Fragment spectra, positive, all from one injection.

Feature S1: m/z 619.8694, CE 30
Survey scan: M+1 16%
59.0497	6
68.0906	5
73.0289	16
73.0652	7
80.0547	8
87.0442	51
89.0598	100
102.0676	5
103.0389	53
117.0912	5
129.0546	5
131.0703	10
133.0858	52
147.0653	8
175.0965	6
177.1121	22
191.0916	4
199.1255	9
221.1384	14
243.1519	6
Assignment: By mass alone: 147.0653 C6H11O4+, 131.0703 C6H11O3+, 117.0912 C6H13O2+, 103.0389 C4H7O3+, 89.0598 C4H9O2+, 87.0442 C4H7O2+, 73.0652 C4H9O+, 73.0289 C3H5O2+, 59.0497 C3H7O+. Retention 552 s.

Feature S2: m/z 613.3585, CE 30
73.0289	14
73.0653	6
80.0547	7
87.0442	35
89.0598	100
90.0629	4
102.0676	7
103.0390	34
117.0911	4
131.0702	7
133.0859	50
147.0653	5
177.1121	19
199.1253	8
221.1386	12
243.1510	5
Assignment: Formula candidates: C32H53O11+ 0.68. If right, neutral C32H52O11, [M+H]+. Assuming C32H53O11+: fragment formulas: 221.1386 C10H21O5+, 177.1121 C8H17O4+, 147.0653 C6H11O4+, 131.0702 C6H11O3+, 117.0911 C6H13O2+, 103.0390 C4H7O3+, 89.0598 C4H9O2+, 87.0442 C4H7O2+, 73.0653 C4H9O+, 73.0289 C3H5O2+. The spectrum may be mixed. Retention 552 s.

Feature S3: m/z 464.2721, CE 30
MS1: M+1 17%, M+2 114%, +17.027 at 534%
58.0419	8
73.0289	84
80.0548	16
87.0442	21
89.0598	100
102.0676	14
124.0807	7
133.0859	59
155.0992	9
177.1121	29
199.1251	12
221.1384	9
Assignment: By mass alone: 89.0598 C4H9O2+, 87.0442 C4H7O2+, 73.0289 C3H5O2+. Retention 553 s.

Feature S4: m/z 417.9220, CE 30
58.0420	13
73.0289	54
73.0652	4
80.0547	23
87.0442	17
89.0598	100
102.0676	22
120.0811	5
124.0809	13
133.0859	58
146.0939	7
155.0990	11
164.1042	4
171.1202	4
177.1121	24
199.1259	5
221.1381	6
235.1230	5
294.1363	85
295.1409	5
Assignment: Reads as multiply charged ion. This ion alone may not settle the call. The spectrum may be mixed. Retention 553 s.

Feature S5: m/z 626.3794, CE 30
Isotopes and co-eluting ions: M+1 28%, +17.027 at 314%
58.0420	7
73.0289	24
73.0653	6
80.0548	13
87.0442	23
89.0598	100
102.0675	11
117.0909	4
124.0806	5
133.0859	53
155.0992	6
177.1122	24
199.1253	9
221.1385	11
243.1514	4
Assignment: By mass alone: 89.0598 C4H9O2+, 87.0442 C4H7O2+, 73.0653 C4H9O+, 73.0289 C3H5O2+. Retention 554 s.

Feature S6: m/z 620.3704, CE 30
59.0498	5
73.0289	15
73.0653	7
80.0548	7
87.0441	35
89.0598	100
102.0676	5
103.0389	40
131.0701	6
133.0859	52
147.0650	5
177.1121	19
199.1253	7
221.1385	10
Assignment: Formula candidates: C34H55NO7P+ 0.56. If right, neutral C34H54NO7P, [M+H]+. Assuming C34H55NO7P+: fragments: 147.0650 C6H11O4+, 131.0701 C6H11O3+, 103.0389 C4H7O3+, 87.0441 C4H7O2+, 73.0653 C4H9O+, 73.0289 C3H5O2+, 59.0498 C3H7O+. The spectrum may be mixed. Retention 554 s.

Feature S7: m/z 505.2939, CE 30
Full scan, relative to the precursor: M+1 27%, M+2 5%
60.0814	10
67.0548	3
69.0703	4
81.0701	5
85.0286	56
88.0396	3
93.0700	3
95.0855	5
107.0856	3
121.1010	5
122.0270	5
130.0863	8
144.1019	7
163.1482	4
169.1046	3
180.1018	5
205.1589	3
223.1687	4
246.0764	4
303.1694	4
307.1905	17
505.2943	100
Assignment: Formula candidates: C24H45N2O7S+ 0.36. By mass alone: 163.1482 C12H19+, 144.1019 C7H14NO2+, 130.0863 C6H12NO2+, 121.1010 C9H13+, 107.0856 C8H11+, 95.0855 C7H11+, 93.0700 C7H9+, 88.0396 C3H6NO2+, 85.0286 C4H5O2+, 81.0701 C6H9+, 69.0703 C5H9+, 67.0548 C5H7+, 60.0814 C3H10N+. Retention 554 s.

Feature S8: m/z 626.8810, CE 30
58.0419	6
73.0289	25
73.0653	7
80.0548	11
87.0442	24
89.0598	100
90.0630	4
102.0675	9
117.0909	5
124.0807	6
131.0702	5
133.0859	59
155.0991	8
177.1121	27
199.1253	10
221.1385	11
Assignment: By mass alone: 117.0909 C6H13O2+, 89.0598 C4H9O2+, 87.0442 C4H7O2+, 73.0653 C4H9O+, 73.0289 C3H5O2+. The spectrum may be mixed. Retention 554 s.

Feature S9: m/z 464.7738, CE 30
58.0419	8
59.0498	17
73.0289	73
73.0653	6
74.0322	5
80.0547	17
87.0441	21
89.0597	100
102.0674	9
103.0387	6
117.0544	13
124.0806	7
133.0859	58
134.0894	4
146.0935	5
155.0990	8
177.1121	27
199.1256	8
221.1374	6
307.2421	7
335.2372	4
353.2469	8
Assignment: By mass alone: 117.0544 C5H9O3+, 103.0387 C4H7O3+, 89.0597 C4H9O2+, 87.0441 C4H7O2+, 73.0653 C4H9O+, 73.0289 C3H5O2+, 59.0498 C3H7O+. The spectrum may be mixed. Retention 555 s.

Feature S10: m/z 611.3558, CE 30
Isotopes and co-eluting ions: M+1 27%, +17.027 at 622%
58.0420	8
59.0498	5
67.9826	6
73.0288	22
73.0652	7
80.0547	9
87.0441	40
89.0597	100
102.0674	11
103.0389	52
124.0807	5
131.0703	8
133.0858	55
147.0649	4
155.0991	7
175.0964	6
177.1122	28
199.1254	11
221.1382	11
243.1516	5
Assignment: Formula candidates: C30H56ClO10+ 0.21. By mass alone: 131.0703 C6H11O3+, 103.0389 C4H7O3+, 89.0597 C4H9O2+, 87.0441 C4H7O2+, 73.0652 C4H9O+, 73.0288 C3H5O2+. Retention 555 s.

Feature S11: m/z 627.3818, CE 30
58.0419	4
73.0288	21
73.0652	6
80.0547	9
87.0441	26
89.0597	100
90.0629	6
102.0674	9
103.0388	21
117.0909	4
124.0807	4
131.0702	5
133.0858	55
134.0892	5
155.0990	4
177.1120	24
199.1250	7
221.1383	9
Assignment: By mass alone: 103.0388 C4H7O3+, 89.0597 C4H9O2+, 87.0441 C4H7O2+, 73.0652 C4H9O+, 73.0288 C3H5O2+. The spectrum may be mixed. Retention 555 s.

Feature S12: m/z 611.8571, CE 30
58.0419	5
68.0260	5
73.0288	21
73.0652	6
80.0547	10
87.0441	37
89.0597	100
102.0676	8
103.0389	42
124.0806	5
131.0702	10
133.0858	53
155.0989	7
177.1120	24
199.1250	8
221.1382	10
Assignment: By mass alone: 131.0702 C6H11O3+, 103.0389 C4H7O3+, 89.0597 C4H9O2+, 87.0441 C4H7O2+, 73.0652 C4H9O+, 73.0288 C3H5O2+. The spectrum may be mixed. Retention 556 s.

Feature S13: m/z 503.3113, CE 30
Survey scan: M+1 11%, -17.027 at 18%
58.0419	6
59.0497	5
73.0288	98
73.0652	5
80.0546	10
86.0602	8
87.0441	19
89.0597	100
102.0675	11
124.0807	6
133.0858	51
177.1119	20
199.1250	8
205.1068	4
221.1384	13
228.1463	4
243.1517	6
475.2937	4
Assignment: Reads as multiply charged ion. This ion alone may not settle the call. Retention 556 s.

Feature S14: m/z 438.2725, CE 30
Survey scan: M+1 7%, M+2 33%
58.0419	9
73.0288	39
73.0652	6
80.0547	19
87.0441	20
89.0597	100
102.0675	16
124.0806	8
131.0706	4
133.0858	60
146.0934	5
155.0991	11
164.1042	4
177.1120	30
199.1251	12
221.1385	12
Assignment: Reads as multiply charged ion. This ion alone may not settle the call. Retention 557 s.

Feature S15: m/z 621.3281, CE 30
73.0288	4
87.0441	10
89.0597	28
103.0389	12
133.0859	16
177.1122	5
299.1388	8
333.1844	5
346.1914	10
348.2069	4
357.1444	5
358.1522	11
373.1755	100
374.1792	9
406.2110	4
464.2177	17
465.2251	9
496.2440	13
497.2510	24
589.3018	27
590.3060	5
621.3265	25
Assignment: C34H45N4O7+; most likely C34H44N4O7 as [M+H]+. No structure assigned. Likely class: Tetrapyrroles and derivatives. The spectrum may be mixed. Retention 557 s.
Annotated peaks: 621.3265 C34H45N4O7+ precursor; 589.3018 C33H41N4O6+; 497.2510 C27H35N3O6+•; 496.2440 C27H34N3O6+; 464.2177 C26H30N3O5+; 406.2110 C24H28N3O3+; 373.1755 C20H25N2O5+; 358.1522 C19H22N2O5+•; 357.1444 C19H21N2O5+; 348.2069 C22H26N3O+; 346.1914 C22H24N3O+; 333.1844 C23H25O2+; 299.1388 C17H19N2O3+; 103.0389 C4H7O3+; 87.0441 C4H7O2+; 73.0288 C3H5O2+

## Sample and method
Mass spectrometer: Thermo Scientific Q Exactive Plus
Repository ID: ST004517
